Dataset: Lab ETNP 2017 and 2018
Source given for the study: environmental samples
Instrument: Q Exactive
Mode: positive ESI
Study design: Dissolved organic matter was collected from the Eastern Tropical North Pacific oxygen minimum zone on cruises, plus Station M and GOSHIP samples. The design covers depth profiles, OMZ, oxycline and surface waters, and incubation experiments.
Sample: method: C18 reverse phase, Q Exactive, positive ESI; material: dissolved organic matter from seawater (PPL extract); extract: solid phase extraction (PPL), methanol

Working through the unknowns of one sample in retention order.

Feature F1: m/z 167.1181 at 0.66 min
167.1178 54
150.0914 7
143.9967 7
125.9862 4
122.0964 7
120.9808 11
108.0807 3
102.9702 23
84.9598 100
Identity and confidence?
Tentative composition C9H15N2O+. This spectrum alone may not be enough to confirm it. Much of the strong signal is not assigned to this ion.

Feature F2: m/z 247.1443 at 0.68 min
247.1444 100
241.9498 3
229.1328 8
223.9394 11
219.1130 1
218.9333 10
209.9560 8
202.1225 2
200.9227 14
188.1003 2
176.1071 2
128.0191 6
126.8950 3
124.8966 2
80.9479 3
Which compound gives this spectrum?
Precursor loses H2O to 229.1328, CH3NO to 202.1225. No formula scored well. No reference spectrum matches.

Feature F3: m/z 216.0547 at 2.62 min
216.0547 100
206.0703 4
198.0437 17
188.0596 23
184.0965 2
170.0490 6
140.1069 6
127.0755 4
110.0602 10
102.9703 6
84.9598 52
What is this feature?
Likely calcium adduct ion: CaC7H14NO4+.

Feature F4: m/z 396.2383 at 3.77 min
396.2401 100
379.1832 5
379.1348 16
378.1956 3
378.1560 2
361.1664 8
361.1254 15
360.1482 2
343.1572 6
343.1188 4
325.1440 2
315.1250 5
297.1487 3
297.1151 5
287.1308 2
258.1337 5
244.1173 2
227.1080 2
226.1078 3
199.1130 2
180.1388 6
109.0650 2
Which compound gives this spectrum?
By mass alone: 109.0650 C7H9O+. No formula scored well. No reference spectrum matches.

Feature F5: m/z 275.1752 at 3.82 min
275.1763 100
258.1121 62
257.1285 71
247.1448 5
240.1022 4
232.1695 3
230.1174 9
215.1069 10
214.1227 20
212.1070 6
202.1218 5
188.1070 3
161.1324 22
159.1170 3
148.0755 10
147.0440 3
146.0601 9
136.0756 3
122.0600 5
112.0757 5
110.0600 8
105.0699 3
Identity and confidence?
Likely calcium adduct ion: CaC10H27N4O2+.

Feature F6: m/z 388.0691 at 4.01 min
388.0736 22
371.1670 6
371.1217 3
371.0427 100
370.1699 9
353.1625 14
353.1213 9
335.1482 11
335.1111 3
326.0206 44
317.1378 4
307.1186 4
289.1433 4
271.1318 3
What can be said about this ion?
Precursor loses NH3 to 371.0427. Ranked ion formulas (unconfirmed): C18H15ClN3O5+, score 0.25. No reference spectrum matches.

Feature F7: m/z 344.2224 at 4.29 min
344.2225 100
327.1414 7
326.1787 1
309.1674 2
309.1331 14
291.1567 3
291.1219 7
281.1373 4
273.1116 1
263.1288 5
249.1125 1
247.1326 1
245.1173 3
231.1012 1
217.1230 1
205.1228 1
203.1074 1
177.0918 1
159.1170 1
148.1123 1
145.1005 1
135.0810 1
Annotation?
By mass alone: 159.1170 C12H15+, 148.1123 C10H14N+, 145.1005 C11H13+, 135.0810 C9H11O+. No formula scored well. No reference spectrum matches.

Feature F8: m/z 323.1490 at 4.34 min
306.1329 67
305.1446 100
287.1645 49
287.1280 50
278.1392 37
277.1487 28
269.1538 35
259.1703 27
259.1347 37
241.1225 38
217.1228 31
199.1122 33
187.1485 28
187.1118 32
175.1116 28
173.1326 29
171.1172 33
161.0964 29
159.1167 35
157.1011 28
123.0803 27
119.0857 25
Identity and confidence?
Precursor loses 2 H2O to 287.1280, C6H10O5 to 161.0964. By mass alone: 173.1326 C13H17+, 171.1172 C13H15+, 159.1167 C12H15+, 157.1011 C12H13+, 123.0803 C8H11O+, 119.0857 C9H11+. No formula scored well. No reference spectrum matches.

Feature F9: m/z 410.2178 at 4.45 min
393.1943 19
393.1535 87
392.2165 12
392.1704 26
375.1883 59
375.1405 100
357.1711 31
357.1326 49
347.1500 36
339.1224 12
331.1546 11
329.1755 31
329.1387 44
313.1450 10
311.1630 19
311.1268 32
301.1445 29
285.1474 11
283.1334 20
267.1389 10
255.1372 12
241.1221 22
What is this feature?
Likely formula C21H28O7 ([M+NH4]+, ion C21H32NO7+).

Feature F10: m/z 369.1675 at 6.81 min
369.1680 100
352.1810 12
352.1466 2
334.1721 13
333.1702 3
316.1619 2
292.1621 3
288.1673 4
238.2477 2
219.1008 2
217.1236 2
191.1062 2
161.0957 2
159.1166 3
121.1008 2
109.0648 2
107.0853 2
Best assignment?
Composition C20H26NaO5+; not identified further. Another ion of the same compound would help confirm this.

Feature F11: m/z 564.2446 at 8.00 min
529.2065 41 C28H33O10+ (H2O + NH3 lost)
511.1947 10 C28H31O9+ (2 H2O + NH3 lost)
431.1351 4 C22H23O9+
413.1230 10
381.1913 14 C20H29O7+
283.1180 15 C14H19O6+
265.1071 68 C14H17O5+
247.0973 5 C14H15O4+
167.0338 7 C8H7O4+
149.0234 100 C8H5O3+
99.0805 23 C6H11O+
81.0700 12 C6H9+
Best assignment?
Tentative composition C28H38NO11+. Another ion of the same compound would help confirm this.

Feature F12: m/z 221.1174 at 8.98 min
221.1172 40 C13H17O3+ precursor
123.0443 10 C7H7O2+ (C6H10O lost)
105.0335 100 C7H5O+
99.0804 9 C6H11O+
90.9767 43
81.0700 11 C6H9+
79.0543 5 C6H7+
Which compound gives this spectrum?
Likely formula C13H16O3 ([M+H]+, ion C13H17O3+).

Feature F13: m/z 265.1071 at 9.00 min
265.1062 36 C14H17O5+ precursor
247.1688 9
201.1636 3
167.0338 7 C8H7O4+ (C6H10O lost)
149.0234 100 C8H5O3+
99.0803 12 C6H11O+
81.0699 11 C6H9+
Best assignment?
Likely formula C14H16O5 ([M+H]+, ion C14H17O5+).

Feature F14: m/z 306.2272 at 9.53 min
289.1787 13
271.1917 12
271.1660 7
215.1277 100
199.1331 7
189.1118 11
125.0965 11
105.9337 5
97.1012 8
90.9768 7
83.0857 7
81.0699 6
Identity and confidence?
Tentative composition C15H32NO5+. Another ion of the same compound would help confirm this. Much of the strong signal is not assigned to this ion.

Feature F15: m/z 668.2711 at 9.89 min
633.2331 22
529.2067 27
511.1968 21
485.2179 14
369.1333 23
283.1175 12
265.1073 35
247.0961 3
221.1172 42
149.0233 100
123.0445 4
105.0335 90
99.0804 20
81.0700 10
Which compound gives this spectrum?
Precursor loses H2O + NH3 to 633.2331. By mass alone: 99.0804 C6H11O+, 81.0700 C6H9+. Ranked ion formulas (unconfirmed): C35H42NO12+, score 0.30. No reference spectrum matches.

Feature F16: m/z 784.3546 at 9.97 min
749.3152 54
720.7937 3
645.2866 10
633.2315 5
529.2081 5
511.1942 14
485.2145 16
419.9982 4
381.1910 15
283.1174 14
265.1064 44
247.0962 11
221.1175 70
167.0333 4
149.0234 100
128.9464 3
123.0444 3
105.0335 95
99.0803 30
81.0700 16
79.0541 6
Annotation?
Precursor loses H2O + NH3 to 749.3152. By mass alone: 99.0803 C6H11O+, 81.0700 C6H9+, 79.0541 C6H7+. No formula scored well. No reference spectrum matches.

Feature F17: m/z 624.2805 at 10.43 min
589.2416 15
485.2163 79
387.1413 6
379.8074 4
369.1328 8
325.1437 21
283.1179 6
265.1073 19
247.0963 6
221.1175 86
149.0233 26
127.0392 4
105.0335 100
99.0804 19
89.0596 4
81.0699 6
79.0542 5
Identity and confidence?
Precursor loses H2O + NH3 to 589.2416. Ranked ion formulas (unconfirmed): C34H42NO10+, score 0.57; C27H47NO13P+, score 0.08. Under C34H42NO10+: assigned ions: 589.2416 C34H37O9+, 485.2163 C27H33O8+, 369.1328 C21H21O6+, 325.1437 C20H21O4+, 283.1179 C14H19O6+, 265.1073 C14H17O5+, 247.0963 C14H15O4+, 221.1175 C13H17O3+, 149.0233 C8H5O3+, 127.0392 C6H7O3+, 105.0335 C7H5O+, 99.0804 C6H11O+, 81.0699 C6H9+, 79.0542 C6H7+. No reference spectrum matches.

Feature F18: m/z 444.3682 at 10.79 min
395.3155 100 C24H43O4+ (CH7NO lost)
335.2185 5
279.2315 31
230.0000 5
174.2045 5
153.1271 19 C10H17O+
135.1171 11 C10H15+
121.1010 7 C9H13+
109.1008 8 C8H13+
99.0803 7 C6H11O+
95.0857 12 C7H11+
89.0596 8
87.0443 6 C4H7O2+
81.0702 8 C6H9+
Identity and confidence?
Tentative composition C25H50NO5+.

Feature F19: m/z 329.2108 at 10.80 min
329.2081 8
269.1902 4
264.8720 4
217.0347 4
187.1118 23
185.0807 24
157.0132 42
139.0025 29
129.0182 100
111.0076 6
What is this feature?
Tentative composition C21H29O3+. Another ion of the same compound would help confirm this. Much of the strong signal is not assigned to this ion.

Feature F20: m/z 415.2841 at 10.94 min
397.3313 100
336.3266 23
319.2990 21
301.2157 20 C20H29O2+
299.2003 38 C20H27O2+
281.2477 17 C18H33O2+
263.2371 18 C18H31O+
245.2263 19 C18H29+
155.1432 26 C10H19O+
137.1324 17 C10H17+
133.1010 20 C10H13+
123.1166 21 C9H15+
121.1008 10 C9H13+
111.1167 10 C8H15+
109.1014 43 C8H13+
99.0805 37 C6H11O+
97.1013 34 C7H13+
95.0855 57 C7H11+
93.0698 15 C7H9+
85.1011 20 C6H13+
83.0858 30 C6H11+
81.0700 56 C6H9+
Annotation?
Tentative composition C26H39O4+.

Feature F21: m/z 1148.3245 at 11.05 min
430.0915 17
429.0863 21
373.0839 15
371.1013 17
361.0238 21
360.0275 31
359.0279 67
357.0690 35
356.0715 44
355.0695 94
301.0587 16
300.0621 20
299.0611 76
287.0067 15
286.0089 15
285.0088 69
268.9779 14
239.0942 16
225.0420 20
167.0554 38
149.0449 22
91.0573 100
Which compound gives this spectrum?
Reads as siloxane background ion.

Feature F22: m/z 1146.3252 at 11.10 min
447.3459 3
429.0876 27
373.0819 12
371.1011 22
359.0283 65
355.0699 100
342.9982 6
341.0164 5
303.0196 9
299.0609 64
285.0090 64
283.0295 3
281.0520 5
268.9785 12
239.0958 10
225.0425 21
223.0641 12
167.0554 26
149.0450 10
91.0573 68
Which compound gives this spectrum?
Reads as siloxane background ion.
